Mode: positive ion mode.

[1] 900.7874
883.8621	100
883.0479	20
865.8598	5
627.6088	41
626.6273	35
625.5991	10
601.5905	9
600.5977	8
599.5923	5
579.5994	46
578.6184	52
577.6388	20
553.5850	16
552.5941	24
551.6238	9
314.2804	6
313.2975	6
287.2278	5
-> Best ion formula, uncertain: C57H104NO6+. What was isolated is the M+2 isotope of that ion. Elutes at 70.4 min.

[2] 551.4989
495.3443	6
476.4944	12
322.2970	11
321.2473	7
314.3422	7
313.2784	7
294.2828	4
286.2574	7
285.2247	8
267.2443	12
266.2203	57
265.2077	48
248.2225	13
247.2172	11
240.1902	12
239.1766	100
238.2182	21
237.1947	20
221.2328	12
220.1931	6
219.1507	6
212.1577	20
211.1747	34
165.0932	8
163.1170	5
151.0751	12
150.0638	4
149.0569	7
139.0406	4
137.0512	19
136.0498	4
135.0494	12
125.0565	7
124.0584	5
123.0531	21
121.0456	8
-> Best ion formula, uncertain: C35H67O4+. A better scan would help confirm this. Elutes at 70.4 min.

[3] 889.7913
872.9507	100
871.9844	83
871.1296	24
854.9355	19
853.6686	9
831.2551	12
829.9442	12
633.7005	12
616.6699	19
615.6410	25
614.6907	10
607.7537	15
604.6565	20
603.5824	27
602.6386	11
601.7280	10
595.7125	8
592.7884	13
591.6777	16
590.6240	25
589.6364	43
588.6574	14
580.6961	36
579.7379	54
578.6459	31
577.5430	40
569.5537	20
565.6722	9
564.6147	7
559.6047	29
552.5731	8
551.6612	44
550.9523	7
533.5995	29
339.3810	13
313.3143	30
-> Best ion formula, uncertain: C55H105N2O6+. This ion alone may not settle the call. Elutes at 70.5 min.

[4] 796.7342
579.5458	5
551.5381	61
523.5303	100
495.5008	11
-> Best ion formula, uncertain: C49H98NO6+. Elutes at 70.6 min.
Peak assignments: 551.5381 C36H71O3+

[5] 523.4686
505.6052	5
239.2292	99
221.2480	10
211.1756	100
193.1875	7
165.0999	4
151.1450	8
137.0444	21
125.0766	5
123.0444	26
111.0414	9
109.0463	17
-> The ion is C33H63O4+. A better scan would help confirm this. Elutes at 70.6 min.

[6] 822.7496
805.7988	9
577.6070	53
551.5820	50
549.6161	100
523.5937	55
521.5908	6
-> The ion is C51H100NO6+. A better scan would help confirm this. Elutes at 70.6 min.

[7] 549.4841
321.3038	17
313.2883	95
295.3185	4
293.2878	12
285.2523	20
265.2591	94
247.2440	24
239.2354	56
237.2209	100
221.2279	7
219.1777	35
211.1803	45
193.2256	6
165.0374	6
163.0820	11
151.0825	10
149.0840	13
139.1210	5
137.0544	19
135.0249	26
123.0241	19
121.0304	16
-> The ion is C35H65O4+. A better scan would help confirm this. Elutes at 70.6 min.

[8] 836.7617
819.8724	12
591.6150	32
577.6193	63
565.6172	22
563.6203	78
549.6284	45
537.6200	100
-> The ion is C52H102NO6+. A better scan would help confirm this. Elutes at 70.7 min.

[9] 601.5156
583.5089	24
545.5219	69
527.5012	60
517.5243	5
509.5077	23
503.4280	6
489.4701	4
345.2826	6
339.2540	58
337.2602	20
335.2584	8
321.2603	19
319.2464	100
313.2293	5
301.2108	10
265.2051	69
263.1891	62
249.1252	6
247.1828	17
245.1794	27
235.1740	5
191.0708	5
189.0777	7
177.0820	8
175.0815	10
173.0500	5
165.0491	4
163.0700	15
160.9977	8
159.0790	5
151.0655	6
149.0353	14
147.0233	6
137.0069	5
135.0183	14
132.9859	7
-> Best ion formula, uncertain: C39H69O4+. A better scan would help confirm this. Some main peaks are unassigned, so the spectrum may be mixed. Elutes at 70.7 min.

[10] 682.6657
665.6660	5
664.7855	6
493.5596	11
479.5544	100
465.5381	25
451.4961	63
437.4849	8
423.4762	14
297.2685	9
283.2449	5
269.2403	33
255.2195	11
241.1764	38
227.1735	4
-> Best ion formula, uncertain: C43H88NO4+. A better scan would help confirm this. Elutes at 70.7 min.

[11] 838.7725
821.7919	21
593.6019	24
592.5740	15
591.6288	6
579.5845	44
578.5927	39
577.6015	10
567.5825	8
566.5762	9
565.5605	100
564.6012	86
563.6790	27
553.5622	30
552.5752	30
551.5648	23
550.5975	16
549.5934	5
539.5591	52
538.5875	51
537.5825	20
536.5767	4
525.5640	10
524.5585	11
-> Best ion formula, uncertain: C52H102NO6+. What was isolated is the M+2 isotope of that ion. Elutes at 70.8 min.

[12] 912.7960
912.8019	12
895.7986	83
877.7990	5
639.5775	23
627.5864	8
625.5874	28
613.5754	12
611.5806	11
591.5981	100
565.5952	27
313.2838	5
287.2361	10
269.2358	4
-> Best ion formula, uncertain: C58H106NO6+. Elutes at 70.9 min.

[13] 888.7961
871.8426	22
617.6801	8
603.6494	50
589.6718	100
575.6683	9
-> The ion is C56H106NO6+. A better scan would help confirm this. Elutes at 70.9 min.

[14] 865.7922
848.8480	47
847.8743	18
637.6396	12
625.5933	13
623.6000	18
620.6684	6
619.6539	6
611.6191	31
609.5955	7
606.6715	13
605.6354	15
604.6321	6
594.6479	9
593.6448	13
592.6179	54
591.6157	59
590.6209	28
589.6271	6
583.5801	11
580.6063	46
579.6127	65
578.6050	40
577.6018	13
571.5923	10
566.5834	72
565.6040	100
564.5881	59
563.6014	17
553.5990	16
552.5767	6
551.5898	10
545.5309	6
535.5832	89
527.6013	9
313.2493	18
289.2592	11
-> Best ion formula, uncertain: C53H105N2O6+. This ion alone may not settle the call. Elutes at 70.9 min.

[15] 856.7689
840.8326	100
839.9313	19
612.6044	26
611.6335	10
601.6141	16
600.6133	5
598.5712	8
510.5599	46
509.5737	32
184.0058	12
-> Best ion formula, uncertain: C55H102NO5+. A better scan would help confirm this. Elutes at 71.0 min.

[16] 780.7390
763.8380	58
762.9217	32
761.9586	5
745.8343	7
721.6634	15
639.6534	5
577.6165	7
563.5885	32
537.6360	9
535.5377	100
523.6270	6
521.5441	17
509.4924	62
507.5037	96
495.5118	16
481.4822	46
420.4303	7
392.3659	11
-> Best ion formula, uncertain: C49H98NO5+. Elutes at 71.0 min.

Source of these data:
Sample origin: Homo sapiens
Mass spectrometer: LTQ Orbitrap Velos
Study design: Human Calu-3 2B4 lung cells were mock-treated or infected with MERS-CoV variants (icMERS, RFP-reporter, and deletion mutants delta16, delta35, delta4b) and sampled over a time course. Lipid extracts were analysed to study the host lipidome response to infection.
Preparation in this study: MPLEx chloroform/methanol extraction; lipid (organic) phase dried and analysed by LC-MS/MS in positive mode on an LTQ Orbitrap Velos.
This injection: treatment: MERS-CoV delta16 mutant infection; time: 18 hours; method: lipidomics, positive mode; material: Calu-3 2B4 cells
Dataset: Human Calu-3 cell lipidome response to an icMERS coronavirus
